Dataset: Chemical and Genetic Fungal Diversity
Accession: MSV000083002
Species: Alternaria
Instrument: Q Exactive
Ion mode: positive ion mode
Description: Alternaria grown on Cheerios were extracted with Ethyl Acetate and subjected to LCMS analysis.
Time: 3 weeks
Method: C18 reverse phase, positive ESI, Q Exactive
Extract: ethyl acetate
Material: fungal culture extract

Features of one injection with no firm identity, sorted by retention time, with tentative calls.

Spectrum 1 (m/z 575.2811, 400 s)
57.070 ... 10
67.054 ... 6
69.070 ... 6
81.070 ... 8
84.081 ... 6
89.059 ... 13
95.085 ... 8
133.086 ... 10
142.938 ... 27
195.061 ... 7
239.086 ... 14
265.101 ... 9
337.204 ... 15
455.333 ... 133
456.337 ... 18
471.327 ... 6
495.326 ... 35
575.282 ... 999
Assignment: Small ions: 133.086 C6H13O3+, 95.085 C7H11+, 89.059 C4H9O2+, 81.070 C6H9+, 57.070 C4H9+. No confident formula. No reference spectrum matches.

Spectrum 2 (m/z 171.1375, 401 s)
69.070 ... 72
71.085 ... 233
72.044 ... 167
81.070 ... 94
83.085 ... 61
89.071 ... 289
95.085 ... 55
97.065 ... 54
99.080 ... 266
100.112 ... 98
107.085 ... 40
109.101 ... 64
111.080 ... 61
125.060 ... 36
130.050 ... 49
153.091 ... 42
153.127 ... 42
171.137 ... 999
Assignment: C10H19O2+; most likely C10H18O2 as [M+H]+. No structure assigned.
Ranked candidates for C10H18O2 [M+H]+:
  3-methylnonane-2,4-dione, CCCCCC(=O)C(C)C(C)=O 0.12
  not listed 0.88
Fragment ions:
  m/z 171.137 C10H19O2+ precursor
  m/z 153.127 C10H17O+ (loss of H2O)
  m/z 111.080 C7H11O+ (loss of C3H8O)
  m/z 109.101 C8H13+ (loss of C2H6O2)
  m/z 107.085 C8H11+ (loss of C2H8O2)
  m/z 99.080 C6H11O+ (loss of C4H8O)
  m/z 97.065 C6H9O+ (loss of C4H10O)
  m/z 95.085 C7H11+ (loss of C3H8O2)
  m/z 83.085 C6H11+ (loss of C4H8O2)
  m/z 81.070 C6H9+ (loss of C4H10O2)
  m/z 71.085 C5H11+
  m/z 69.070 C5H9+

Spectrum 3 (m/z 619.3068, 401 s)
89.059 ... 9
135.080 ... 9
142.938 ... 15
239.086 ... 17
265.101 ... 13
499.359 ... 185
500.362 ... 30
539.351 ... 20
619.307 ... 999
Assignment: Composition C28H52KO12+; not identified further. Another ion of the same compound would help confirm this.
